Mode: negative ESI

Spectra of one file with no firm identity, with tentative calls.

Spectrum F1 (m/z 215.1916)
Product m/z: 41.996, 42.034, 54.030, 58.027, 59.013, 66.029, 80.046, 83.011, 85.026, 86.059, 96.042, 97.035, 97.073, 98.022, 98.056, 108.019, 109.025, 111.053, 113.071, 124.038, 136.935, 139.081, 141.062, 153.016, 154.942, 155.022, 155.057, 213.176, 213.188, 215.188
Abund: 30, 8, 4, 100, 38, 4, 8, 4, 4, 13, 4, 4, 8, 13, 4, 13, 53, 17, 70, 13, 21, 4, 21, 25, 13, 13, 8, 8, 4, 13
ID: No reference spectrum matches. No confident formula.

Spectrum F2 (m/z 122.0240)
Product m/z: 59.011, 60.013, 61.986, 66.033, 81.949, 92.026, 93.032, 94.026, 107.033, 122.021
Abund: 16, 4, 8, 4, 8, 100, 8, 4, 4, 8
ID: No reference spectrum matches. Candidate ion formulas, none certain: C6H4NO2-, score 0.92. The first would be C6H5NO2 as [M-H]-.

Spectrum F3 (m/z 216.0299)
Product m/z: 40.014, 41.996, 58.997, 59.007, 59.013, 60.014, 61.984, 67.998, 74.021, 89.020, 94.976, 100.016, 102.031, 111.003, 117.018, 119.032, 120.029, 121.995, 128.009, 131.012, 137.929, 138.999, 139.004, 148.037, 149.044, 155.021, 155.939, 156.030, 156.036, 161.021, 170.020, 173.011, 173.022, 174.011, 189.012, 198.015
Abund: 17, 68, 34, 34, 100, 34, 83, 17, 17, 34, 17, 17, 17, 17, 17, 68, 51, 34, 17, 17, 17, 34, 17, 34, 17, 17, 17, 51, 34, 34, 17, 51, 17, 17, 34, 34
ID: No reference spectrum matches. No confident formula. Losses from the precursor: HNCO to 173.022. Small ions: 59.013 C2H3O2-.

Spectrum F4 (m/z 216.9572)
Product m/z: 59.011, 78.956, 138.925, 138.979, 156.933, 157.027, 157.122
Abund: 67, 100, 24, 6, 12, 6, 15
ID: Likely inorganic or metal-containing ion.

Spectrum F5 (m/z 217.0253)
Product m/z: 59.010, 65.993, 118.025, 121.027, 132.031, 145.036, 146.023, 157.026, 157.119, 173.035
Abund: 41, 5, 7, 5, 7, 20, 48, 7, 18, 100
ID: Likely formula C10H6N2O4 ([M-H]-, ion C10H5N2O4-).

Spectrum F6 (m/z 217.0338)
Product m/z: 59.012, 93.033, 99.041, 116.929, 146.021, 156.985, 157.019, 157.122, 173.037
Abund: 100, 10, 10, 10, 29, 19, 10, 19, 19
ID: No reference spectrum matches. Candidate ion formulas, none certain: C8H9O7-, score 0.29. Small ions: 59.012 C2H3O2-.

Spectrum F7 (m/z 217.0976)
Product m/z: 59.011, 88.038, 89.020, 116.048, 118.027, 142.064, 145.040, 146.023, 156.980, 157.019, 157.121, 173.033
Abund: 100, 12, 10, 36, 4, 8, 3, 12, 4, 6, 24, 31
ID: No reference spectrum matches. No confident formula. Small ions: 142.064 C10H8N-, 88.038 C3H6NO2-.

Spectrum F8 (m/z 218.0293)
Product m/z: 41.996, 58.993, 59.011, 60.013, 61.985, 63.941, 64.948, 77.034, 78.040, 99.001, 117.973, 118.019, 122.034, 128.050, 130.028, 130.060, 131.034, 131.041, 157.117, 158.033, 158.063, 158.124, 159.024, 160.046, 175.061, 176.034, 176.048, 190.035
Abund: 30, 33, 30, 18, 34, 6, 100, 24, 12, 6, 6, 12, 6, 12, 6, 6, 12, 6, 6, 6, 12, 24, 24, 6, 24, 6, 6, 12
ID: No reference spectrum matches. No confident formula. Losses from the precursor: C6H8O6 to 41.996. Small ions: 128.050 C9H6N-.
